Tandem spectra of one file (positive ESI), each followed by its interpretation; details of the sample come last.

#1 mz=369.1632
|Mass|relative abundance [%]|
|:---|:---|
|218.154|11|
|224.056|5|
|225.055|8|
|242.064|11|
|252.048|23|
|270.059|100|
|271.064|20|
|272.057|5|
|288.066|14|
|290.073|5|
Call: Best ion formula, uncertain: C21H25N2O2S+. (p = 0.69). Elutes at 4.4 min.
Peaks: 218.154: C14H20NO+; 252.048: C15H10NOS+; 270.059: C15H12NO2S+ loss of C6H13N

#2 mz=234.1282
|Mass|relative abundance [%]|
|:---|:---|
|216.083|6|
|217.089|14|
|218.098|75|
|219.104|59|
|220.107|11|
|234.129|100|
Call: Best ion formula, uncertain: C17H16N+. The call may need more than this one scan. Elutes at 4.4 min.

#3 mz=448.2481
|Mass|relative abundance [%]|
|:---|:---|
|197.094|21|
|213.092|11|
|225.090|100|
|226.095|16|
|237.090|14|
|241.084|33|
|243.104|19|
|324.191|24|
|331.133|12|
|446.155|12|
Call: Best ion formula, uncertain: C28H34NO4+. (p = 0.57). Elutes at 4.8 min.
Peaks: 213.092: C14H13O2+; 225.090: C15H13O2+; 237.090: C16H13O2+; 243.104: C18H13N+•; 331.133: C22H19O3+

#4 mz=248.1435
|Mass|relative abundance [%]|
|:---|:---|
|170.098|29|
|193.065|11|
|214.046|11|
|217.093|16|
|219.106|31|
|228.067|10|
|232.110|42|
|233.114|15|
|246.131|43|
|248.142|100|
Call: Best ion formula, uncertain: C18H18N+. A better scan would help confirm this. Elutes at 4.9 min.

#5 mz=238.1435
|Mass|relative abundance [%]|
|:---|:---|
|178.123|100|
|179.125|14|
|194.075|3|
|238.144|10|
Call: Likely formula C13H19NO3 ([M+H]+, ion C13H20NO3+). (p = 0.74). Elutes at 4.9 min.
Peaks: 178.123: C11H16NO+ loss of C2H4O2; 238.144: C13H20NO3+ (precursor)

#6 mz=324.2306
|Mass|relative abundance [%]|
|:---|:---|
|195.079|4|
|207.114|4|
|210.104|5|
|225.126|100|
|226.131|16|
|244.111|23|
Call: Best ion formula, uncertain: C22H30NO+. A better scan would help confirm this. (p = 0.70). Elutes at 5.1 min.
Peaks: 225.126: C16H17O+ loss of C6H13N

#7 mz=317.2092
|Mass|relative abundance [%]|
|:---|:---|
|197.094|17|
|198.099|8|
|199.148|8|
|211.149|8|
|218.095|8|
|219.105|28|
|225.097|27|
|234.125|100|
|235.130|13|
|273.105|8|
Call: Best ion formula, uncertain: C20H29O3+. A better scan would help confirm this. (p = 0.56). Elutes at 5.1 min.
Peaks: 199.148: C15H19+; 234.125: C14H18O3+•

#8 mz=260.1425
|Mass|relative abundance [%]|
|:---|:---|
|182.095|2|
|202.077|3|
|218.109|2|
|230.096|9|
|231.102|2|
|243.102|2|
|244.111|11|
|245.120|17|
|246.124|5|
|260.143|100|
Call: Losses from the precursor: C6H6 to 182.095. Formula candidates: C11H22N3O2S+ (score 0.09, explains 62%). Elutes at 5.1 min.

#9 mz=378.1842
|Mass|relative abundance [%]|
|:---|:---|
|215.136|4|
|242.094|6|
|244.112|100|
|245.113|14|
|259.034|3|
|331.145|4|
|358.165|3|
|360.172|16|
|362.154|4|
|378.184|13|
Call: Best ion formula, uncertain: C27H24NO+. A better scan would help confirm this. (p = 0.76). Elutes at 5.2 min.
Peaks: 244.112: C18H14N+; 378.184: C27H24NO+ (precursor)

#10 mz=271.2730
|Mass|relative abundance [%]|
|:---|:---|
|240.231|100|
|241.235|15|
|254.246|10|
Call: Best ion formula, uncertain: C16H35N2O+. A better scan would help confirm this. Elutes at 5.3 min.

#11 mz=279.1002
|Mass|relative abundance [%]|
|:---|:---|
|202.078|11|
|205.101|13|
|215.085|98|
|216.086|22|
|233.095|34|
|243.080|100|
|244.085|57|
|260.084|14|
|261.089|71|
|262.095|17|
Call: Likely formula C18H14O3 ([M+H]+, ion C18H15O3+). (p = 0.84). Elutes at 5.3 min.
Peaks: 202.078: C16H10+•; 205.101: C16H13+ loss of C2H2O3; 215.085: C17H11+ loss of CH2O2 + H2O; 233.095: C17H13O+ loss of CH2O2; 243.080: C18H11O+ loss of 2 H2O; 260.084: C18H12O2+•
Possible structures for C18H14O3 [M+H]+ (probability): 0.06 OC1c2ccc3c(ccc4ccccc43)c2C2OC2C1O; 0.05 OC1c2ccc3ccc4ccccc4c3c2C2OC2C1O; 0.89 other

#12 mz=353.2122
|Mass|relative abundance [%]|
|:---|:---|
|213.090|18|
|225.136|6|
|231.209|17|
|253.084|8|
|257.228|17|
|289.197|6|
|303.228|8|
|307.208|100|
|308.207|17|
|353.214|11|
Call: [M+H]+ of C20H32O3S; best candidate, uncertain: 2-(3,5-ditert-butyl-4-hydroxyphenyl)sulfanylhexanoic acid, CCCCC(Sc1cc(C(C)(C)C)c(O)c(C(C)(C)C)c1)C(=O)O. A better scan would help confirm this. (p = 0.52). Elutes at 5.3 min.
Peaks: 289.197: C19H29S+ loss of CH2O2 + H2O; 307.208: C19H31OS+ loss of CH2O2; 353.214: C20H33O3S+ (precursor)
Possible structures for C20H32O3S [M+H]+ (probability): 0.52 2-(3,5-ditert-butyl-4-hydroxyphenyl)sulfanylhexanoic acid, CCCCC(Sc1cc(C(C)(C)C)c(O)c(C(C)(C)C)c1)C(=O)O; 0.48 other

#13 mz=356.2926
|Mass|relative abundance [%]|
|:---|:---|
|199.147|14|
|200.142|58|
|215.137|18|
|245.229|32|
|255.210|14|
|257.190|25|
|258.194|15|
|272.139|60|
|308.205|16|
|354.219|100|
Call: Best ion formula, uncertain: C22H39NNaO+. This ion alone may not settle the call. Some main peaks are unassigned, so the spectrum may be mixed. Elutes at 5.4 min.

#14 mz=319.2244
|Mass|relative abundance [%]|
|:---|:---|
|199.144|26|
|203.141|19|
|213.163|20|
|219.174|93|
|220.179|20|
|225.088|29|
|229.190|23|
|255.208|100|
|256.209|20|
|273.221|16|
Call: Best ion formula, uncertain: C18H32NaO3+. (p = 0.66). Elutes at 5.4 min.
Peaks: 203.141: C12H20NaO+; 213.163: C16H21+; 219.174: C15H23O+

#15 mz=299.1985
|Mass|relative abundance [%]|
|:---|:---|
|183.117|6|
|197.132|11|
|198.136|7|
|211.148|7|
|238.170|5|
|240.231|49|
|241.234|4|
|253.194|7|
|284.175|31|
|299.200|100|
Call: Ion formula C20H27O2+; adduct and structure open. A better scan would help confirm this. Elutes at 5.5 min.

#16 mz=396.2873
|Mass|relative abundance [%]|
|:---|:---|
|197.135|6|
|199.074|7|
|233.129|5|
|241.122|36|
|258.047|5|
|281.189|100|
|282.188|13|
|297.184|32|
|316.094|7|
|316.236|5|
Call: Best ion formula, uncertain: C26H38NO2+. A better scan would help confirm this. (p = 0.88). Elutes at 5.5 min.
Peaks: 241.122: C16H17O2+; 281.189: C20H25O+; 297.184: C20H25O2+ loss of C6H13N

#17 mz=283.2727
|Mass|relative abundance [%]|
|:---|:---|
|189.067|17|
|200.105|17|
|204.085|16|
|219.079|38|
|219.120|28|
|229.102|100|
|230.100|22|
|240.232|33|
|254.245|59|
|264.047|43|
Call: Best ion formula, uncertain: C17H35N2O+. A better scan would help confirm this. Some main peaks are unassigned, so the spectrum may be mixed. Elutes at 5.6 min.

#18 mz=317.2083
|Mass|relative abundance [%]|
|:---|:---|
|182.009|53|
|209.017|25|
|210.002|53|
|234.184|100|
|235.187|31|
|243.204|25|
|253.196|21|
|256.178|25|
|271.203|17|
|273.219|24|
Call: Losses from the precursor: CO2 to 273.219, CH2O2 to 271.203. Elutes at 5.6 min.

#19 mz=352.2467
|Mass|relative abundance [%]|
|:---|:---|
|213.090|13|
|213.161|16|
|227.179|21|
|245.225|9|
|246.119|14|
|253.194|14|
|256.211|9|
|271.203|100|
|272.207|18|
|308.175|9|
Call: Best ion formula, uncertain: C20H34NO4+. A better scan would help confirm this. Elutes at 5.7 min.

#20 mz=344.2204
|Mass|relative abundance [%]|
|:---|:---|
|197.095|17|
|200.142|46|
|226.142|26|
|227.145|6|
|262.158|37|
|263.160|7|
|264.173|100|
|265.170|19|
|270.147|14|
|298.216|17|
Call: Best ion formula, uncertain: C21H30NO3+. A better scan would help confirm this. (p = 0.76). Elutes at 5.7 min.
Peaks: 197.095: C14H13O+; 262.158: C19H20N+ loss of C2H10O3; 264.173: C16H24O3+•; 270.147: C17H20NO2+ loss of C4H10O; 298.216: C20H28NO+ loss of CH2O2

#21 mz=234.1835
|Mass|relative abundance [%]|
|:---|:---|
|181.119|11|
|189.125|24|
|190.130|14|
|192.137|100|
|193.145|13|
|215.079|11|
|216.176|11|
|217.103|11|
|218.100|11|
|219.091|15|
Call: Losses from the precursor: C3H6 to 192.137, C2H7N to 189.125. Elutes at 5.8 min.

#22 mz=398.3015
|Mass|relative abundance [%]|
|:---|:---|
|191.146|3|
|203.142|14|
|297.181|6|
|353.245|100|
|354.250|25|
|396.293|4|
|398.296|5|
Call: Losses from the precursor: C2H7N to 353.245. Formula candidates: C21H40N3O4+ (score 0.43, explains 57%). Elutes at 5.8 min.

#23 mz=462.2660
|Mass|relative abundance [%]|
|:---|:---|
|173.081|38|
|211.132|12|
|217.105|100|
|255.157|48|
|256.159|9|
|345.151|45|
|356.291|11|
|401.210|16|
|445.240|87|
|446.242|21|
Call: Losses from the precursor: NH3 to 445.240. Elutes at 5.8 min.

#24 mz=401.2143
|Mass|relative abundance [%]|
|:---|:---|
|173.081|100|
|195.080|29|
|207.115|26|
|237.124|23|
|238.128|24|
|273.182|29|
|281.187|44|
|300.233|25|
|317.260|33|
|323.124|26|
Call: Best ion formula, uncertain: C20H33O8+. A better scan would help confirm this. Some main peaks are unassigned, so the spectrum may be mixed. Elutes at 5.9 min.

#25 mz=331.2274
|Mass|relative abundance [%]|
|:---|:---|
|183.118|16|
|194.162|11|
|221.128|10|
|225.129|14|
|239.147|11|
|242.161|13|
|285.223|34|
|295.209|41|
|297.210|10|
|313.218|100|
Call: Best ion formula, uncertain: C21H31O3+. Elutes at 5.9 min.

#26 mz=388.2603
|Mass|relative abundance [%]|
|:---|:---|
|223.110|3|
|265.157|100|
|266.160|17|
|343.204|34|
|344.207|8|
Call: Best ion formula, uncertain: C25H35NNaO+. This ion alone may not settle the call. (p = 0.69). Elutes at 5.9 min.
Peaks: 265.157: C17H22NaO+; 343.204: C23H28NaO+ loss of C2H7N

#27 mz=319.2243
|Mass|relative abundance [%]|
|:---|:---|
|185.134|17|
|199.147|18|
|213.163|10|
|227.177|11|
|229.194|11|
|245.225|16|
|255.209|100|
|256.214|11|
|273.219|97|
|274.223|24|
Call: Losses from the precursor: CH2O2 to 273.219, CH2O2 + H2O to 255.209, C2H2O3 to 245.225. Formula candidates: C18H32NaO3+ (score 0.09, explains 52%). Elutes at 5.9 min.

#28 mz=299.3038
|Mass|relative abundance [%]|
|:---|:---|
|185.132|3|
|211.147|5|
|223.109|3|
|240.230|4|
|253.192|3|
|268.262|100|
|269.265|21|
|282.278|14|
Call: Likely formula C18H38N2O ([M+H]+, ion C18H39N2O+). A better scan would help confirm this. (p = 0.75). Elutes at 6.0 min.
Peaks: 268.262: C17H34NO+ loss of CH5N; 282.278: C18H36NO+ loss of NH3

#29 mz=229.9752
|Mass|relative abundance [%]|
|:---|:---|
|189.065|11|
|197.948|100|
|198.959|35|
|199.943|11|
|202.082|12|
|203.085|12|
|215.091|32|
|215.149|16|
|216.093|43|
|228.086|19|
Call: Reads as inorganic or metal-containing ion. A better scan would help confirm this. (p = 0.77). Elutes at 6.1 min.

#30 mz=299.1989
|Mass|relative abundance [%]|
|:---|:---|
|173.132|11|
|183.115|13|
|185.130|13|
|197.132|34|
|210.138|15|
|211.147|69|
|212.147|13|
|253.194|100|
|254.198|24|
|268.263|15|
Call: Ion formula C20H27O2+; adduct and structure open. A better scan would help confirm this. Elutes at 6.2 min.

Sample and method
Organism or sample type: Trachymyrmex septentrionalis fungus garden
Acquired on: maXis
Sample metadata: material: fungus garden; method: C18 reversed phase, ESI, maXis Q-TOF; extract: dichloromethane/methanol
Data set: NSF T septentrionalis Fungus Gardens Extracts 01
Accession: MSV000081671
